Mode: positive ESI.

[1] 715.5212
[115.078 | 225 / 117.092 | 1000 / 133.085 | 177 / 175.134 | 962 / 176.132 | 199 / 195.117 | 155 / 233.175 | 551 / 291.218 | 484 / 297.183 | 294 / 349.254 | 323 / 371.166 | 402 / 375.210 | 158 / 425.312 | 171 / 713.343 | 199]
Composition C36H75O13+; not identified further. Observed at 340 s.

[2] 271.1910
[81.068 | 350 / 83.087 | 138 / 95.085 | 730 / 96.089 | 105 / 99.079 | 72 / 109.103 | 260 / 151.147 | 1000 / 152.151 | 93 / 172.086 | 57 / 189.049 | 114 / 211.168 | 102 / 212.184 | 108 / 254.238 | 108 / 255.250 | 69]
Composition C15H27O4+; not identified further. This scan alone may not settle the call. Observed at 340 s.

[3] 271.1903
[81.071 | 363 C6H9+ / 83.084 | 79 / 95.086 | 1000 C7H11+ / 96.092 | 90 / 109.104 | 404 / 151.149 | 809 C11H19+ / 152.152 | 85 / 153.153 | 93 / 209.198 | 76 / 210.187 | 128 / 211.172 | 104 / 226.251 | 87 / 254.247 | 145 / 271.188 | 137 precursor]
Composition C15H27O4+; not identified further. This scan alone may not settle the call. Observed at 341 s.
Candidates for C15H26O4 [M+H]+, with the chance of each: 0.10 methyl 2-acetyloxy-1-hexylcyclopentane-1-carboxylate, CCCCCCC1(C(=O)OC)CCCC1OC(C)=O; 0.06 CC(=O)OCCC1C(C)(C)CCCC1(C)OC(C)=O; 0.04 COC(=O)CCC1(C)C(C(=O)OC)CCC(C)C1C; 0.80 other

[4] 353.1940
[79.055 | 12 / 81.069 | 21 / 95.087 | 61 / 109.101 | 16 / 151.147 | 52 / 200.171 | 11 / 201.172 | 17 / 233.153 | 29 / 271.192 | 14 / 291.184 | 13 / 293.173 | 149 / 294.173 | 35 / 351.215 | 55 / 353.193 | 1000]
Composition C17H30NaO6+; not identified further. This scan alone may not settle the call. Observed at 341 s.

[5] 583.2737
[145.101 | 76 C11H13+ / 159.116 | 41 C12H15+ / 173.133 | 38 C13H17+ / 199.170 | 151 C12H23O2+ / 200.175 | 31 / 201.164 | 262 C15H21+ / 202.167 | 38 / 343.187 | 31 / 403.208 | 40 / 463.230 | 93 C23H36NaO8+ / 523.250 | 189 / 524.252 | 63 / 581.293 | 122 / 583.273 | 1000 precursor]
Tentative composition C27H44NaO12+. Observed at 342 s.

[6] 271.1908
[80.064 | 93 / 81.069 | 170 C6H9+ / 91.057 | 64 / 95.087 | 953 C7H11+ / 96.091 | 98 / 105.070 | 76 C8H9+ / 109.101 | 528 C8H13+ / 123.121 | 84 / 151.148 | 1000 C11H19+ / 152.151 | 135 / 153.141 | 74 / 157.060 | 66 / 161.986 | 84 / 271.190 | 152 precursor]
Composition C15H27O4+; not identified further. This scan alone may not settle the call. Observed at 342 s.
Candidates for C15H26O4 [M+H]+, with the chance of each: 0.10 methyl 2-acetyloxy-1-hexylcyclopentane-1-carboxylate, CCCCCCC1(C(=O)OC)CCCC1OC(C)=O; 0.06 CC(=O)OCCC1C(C)(C)CCCC1(C)OC(C)=O; 0.04 COC(=O)CCC1(C)C(C(=O)OC)CCC(C)C1C; 0.80 other

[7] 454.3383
[199.169 | 1000 C12H23O2+ / 200.173 | 121 / 437.311 | 163 C22H45O8+ / 454.335 | 88 precursor]
Likely CCCCCCCCCC(=O)OCCOCCOCCOCCOCCOCCO (C22H44O8, [M+NH4]+). Class: Fatty Acyls. Observed at 343 s.
Candidates for C22H44O8 [M+NH4]+, with the chance of each: 0.77 CCCCCCCCCC(=O)OCCOCCOCCOCCOCCOCCO; 0.23 other

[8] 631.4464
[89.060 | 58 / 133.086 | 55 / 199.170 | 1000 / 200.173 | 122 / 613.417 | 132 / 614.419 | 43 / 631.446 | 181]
Low-mass fragments fit 89.060 C4H9O2+. Tentative formulas, best first: C32H63N4O6S+ (score 0.11, explains 66%). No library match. Observed at 344 s.

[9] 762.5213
[89.060 | 60 C4H9O2+ / 133.086 | 82 / 199.170 | 1000 C12H23O2+ / 200.173 | 178 / 745.497 | 63 C36H73O15+ / 762.521 | 674 precursor]
Likely CCCCCCCCCC(=O)OCCOCCOCCOCCOCCOCCOCCOCCOCCOCCOCCOCCOCCO (C36H72O15, [M+NH4]+). Class: Fatty Acyls. Observed at 344 s.
Candidates for C36H72O15 [M+NH4]+, with the chance of each: 0.73 CCCCCCCCCC(=O)OCCOCCOCCOCCOCCOCCOCCOCCOCCOCCOCCOCCOCCO; 0.27 other

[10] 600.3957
[87.042 | 71 / 133.086 | 162 / 171.139 | 498 C10H19O2+ / 177.114 | 78 / 199.170 | 1000 C12H23O2+ / 200.174 | 107 / 299.205 | 62 / 401.292 | 62 / 517.376 | 88 / 547.343 | 65 / 583.374 | 75 / 597.317 | 103 / 598.314 | 122 / 600.398 | 804 precursor]
Tentative composition C28H58NO12+. Observed at 346 s.

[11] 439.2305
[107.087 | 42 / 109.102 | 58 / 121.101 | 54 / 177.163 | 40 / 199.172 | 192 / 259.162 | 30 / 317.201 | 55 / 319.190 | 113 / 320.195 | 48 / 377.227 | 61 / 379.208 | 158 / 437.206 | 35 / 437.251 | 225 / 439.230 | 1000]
Composition C21H36NaO8+; not identified further. This scan alone may not settle the call. Observed at 347 s.

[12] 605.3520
[149.024 | 72 C8H5O3+ / 163.039 | 315 C9H7O3+ / 171.140 | 88 / 193.048 | 163 / 207.066 | 814 C11H11O4+ / 237.077 | 424 C12H13O5+ / 359.082 | 84 / 385.096 | 153 / 399.107 | 224 / 416.287 | 72 / 429.117 | 288 / 591.153 | 209 / 603.343 | 108 / 605.352 | 1000 precursor]
Tentatively CCCCCCCCCC(=O)OCCOCCOCCOCCOCCOCCOCCOCCOCC(=O)O (C28H54O12, [M+Na]+). This scan alone may not settle the call. Observed at 347 s.
Candidates for C28H54O12 [M+Na]+, with the chance of each: 0.56 CCCCCCCCCC(=O)OCCOCCOCCOCCOCCOCCOCCOCCOCC(=O)O; 0.44 other

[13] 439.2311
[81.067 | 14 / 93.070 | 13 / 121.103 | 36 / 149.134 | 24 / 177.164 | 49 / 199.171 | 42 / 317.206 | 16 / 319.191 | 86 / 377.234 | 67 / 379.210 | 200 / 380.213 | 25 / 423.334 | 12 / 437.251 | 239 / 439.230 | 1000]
Tentative composition C21H36NaO8+. This scan alone may not settle the call. Observed at 348 s.

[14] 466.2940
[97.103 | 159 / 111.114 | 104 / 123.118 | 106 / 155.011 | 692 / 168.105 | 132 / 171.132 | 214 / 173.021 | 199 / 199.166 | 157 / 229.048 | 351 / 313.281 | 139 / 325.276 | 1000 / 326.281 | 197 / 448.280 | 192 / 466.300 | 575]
No formula scored well. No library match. Observed at 348 s.

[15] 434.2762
[81.070 | 198 C6H9+ / 95.085 | 229 / 107.087 | 220 / 121.100 | 272 / 135.114 | 181 / 149.133 | 180 C11H17+ / 177.164 | 1000 C13H21+ / 178.169 | 213 / 237.184 | 519 / 297.206 | 839 C17H29O4+ / 298.208 | 110 / 357.228 | 727 C19H33O6+ / 358.232 | 204 / 377.232 | 139]
Ion C21H40NO8+, likely [M+NH4]+ of C21H36O8; structure open. This scan alone may not settle the call. Observed at 349 s.

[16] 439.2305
[79.055 | 15 / 93.069 | 17 C7H9+ / 95.089 | 15 / 109.101 | 21 C8H13+ / 121.100 | 63 / 135.119 | 33 / 149.138 | 14 / 177.165 | 67 C13H21+ / 259.167 | 54 C15H24NaO2+ / 319.189 | 86 C17H28NaO4+ / 379.209 | 196 C19H32NaO6+ / 380.213 | 36 / 437.249 | 71 / 439.230 | 1000 precursor]
Tentative composition C21H36NaO8+. This scan alone may not settle the call. Observed at 350 s.

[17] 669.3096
[133.085 | 41 / 145.100 | 40 / 171.116 | 43 C13H15+ / 172.124 | 31 / 227.180 | 251 C17H23+ / 228.185 | 84 / 369.204 | 34 C21H30NaO4+ / 489.243 | 53 / 549.266 | 128 C27H42NaO10+ / 550.272 | 44 / 609.287 | 253 C29H46NaO12+ / 610.292 | 100 / 667.334 | 107 / 669.310 | 1000 precursor]
Tentative composition C31H50NaO14+. Observed at 350 s.

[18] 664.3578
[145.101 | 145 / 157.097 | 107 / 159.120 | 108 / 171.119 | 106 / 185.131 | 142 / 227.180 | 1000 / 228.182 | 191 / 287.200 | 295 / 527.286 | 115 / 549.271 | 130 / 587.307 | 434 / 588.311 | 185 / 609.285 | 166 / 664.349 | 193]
Tentative composition C28H58NO14S+. This spectrum alone may not be enough to confirm it. Observed at 351 s.

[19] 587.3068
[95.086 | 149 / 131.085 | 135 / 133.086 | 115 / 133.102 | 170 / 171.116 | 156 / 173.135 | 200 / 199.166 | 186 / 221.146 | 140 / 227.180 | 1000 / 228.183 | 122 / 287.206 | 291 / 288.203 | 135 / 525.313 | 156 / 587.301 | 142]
Tentative composition C29H47O12+. This scan alone may not settle the call. Observed at 351 s.

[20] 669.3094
[129.071 | 19 C10H9+ / 133.089 | 24 / 171.119 | 25 / 227.180 | 134 C17H23+ / 228.182 | 46 / 429.224 | 30 C23H34NaO6+ / 489.246 | 45 C25H38NaO8+ / 490.247 | 22 / 549.267 | 74 C27H42NaO10+ / 607.309 | 21 C30H48NaO11+ / 609.288 | 148 C29H46NaO12+ / 610.290 | 40 / 667.334 | 82 / 669.309 | 1000 precursor]
Tentative composition C31H50NaO14+. This scan alone may not settle the call. Observed at 351 s.

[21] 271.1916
[81.066 | 111 / 83.085 | 67 C6H11+ / 95.086 | 863 C7H11+ / 96.090 | 119 / 109.100 | 527 / 113.097 | 57 C7H13O+ / 151.149 | 1000 C11H19+ / 152.102 | 61 / 152.151 | 101 / 153.156 | 59 / 189.170 | 59 / 211.172 | 73 / 212.175 | 125 / 271.188 | 81 precursor]
Tentative composition C15H27O4+. This scan alone may not settle the call. Observed at 352 s.

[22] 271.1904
[81.071 | 70 / 95.086 | 859 C7H11+ / 96.088 | 159 / 109.104 | 552 / 110.102 | 112 / 122.107 | 86 / 136.082 | 70 / 150.139 | 122 / 151.149 | 1000 C11H19+ / 152.156 | 146 / 156.013 | 78 / 215.178 | 73 / 229.060 | 70 / 271.188 | 286 precursor]
Tentative composition C15H27O4+. This scan alone may not settle the call. Observed at 353 s.

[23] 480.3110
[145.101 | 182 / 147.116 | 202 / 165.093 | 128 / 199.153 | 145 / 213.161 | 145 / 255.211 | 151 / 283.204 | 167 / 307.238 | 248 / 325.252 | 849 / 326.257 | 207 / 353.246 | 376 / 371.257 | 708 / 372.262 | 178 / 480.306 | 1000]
Low-mass fragments fit 145.101 C11H13+. No formula scored well. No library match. Observed at 354 s.

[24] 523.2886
[133.101 | 103 / 135.115 | 122 / 147.115 | 186 / 203.179 | 290 C15H23+ / 285.184 | 109 / 323.224 | 104 / 345.203 | 265 / 383.240 | 123 C19H36NaO6+ / 403.246 | 192 C22H36NaO5+ / 405.225 | 491 C21H34NaO6+ / 463.270 | 161 C26H39O7+ / 465.246 | 492 C23H38NaO8+ / 521.274 | 341 / 523.287 | 1000 precursor]
Ion C26H44NaO9+, likely [M+Na]+ of C26H44O9; structure open. Observed at 354 s.

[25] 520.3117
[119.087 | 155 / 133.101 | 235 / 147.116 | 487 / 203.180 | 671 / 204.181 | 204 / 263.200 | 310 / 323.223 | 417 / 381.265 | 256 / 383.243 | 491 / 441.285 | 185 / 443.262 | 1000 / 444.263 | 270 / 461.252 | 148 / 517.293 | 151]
Tentative composition C25H46NO10+. This scan alone may not settle the call. Observed at 356 s.

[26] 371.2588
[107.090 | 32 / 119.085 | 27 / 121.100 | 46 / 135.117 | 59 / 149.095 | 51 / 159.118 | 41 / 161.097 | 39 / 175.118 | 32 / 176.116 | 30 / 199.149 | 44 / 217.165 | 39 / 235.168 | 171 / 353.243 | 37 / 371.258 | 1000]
Tentative composition C24H35O3+. Observed at 357 s.

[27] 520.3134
[95.087 | 177 / 133.101 | 280 / 147.117 | 296 C11H15+ / 203.180 | 1000 C15H23+ / 204.182 | 213 / 263.201 | 347 C17H27O2+ / 323.222 | 253 C19H31O4+ / 383.244 | 437 C21H35O6+ / 403.240 | 151 / 405.228 | 160 C23H33O6+ / 443.266 | 826 C23H39O8+ / 444.263 | 155 / 465.250 | 158 / 520.315 | 447 precursor]
Composition C25H46NO10+; not identified further. This scan alone may not settle the call. Observed at 357 s.

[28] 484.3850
[89.060 | 355 C4H9O2+ / 133.086 | 319 / 177.112 | 148 C8H17O4+ / 221.139 | 102 C10H21O5+ / 229.217 | 52 C14H29O2+ / 283.174 | 59 / 313.274 | 45 / 327.202 | 354 C14H31O8+ / 340.294 | 65 / 467.359 | 1000 C24H51O8+ / 468.360 | 210 / 469.358 | 76 / 484.384 | 600 precursor]
[M+NH4]+ of C24H50O8; a weak lead is CCCCCCCCCCOCCOCCOCCOCCOCCOCCOCCO or something close to it. Class: Organooxygen compounds. Observed at 360 s.
Candidates for C24H50O8 [M+NH4]+, with the chance of each: 0.58 CCCCCCCCCCOCCOCCOCCOCCOCCOCCOCCO; 0.06 CC(C)CCCCCCCOCCOCCOCCOCCOCCOCCOCCO; 0.36 other

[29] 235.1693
[123.044 | 13 C7H7O2+ / 179.107 | 168 C11H15O2+ / 180.113 | 27 / 219.136 | 16 / 235.170 | 1000 precursor]
Likely 3,5-Ditert-butyl-4-hydroxybenzaldehyde, CC(C)(C)c1cc(C=O)cc(C(C)(C)C)c1O or a close isomer (C15H22O2, [M+H]+). Observed at 360 s.
Candidates for C15H22O2 [M+H]+, with the chance of each: 0.46 3,5-Ditert-butyl-4-hydroxybenzaldehyde, CC(C)(C)c1cc(C=O)cc(C(C)(C)C)c1O; 0.05 3,5-Di-tert-butylsalicylaldehyde, CC(C)(C)c1cc(C=O)c(O)c(C(C)(C)C)c1; 0.49 other

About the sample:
Species: Homo sapiens
Acquired on: maXis
Study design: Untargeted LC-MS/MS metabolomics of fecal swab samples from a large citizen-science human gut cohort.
Material: feces
Clinical group: unhealthy (not otherwise specified)
Extract: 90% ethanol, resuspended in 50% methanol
Data set: AmericanGut3K dataset
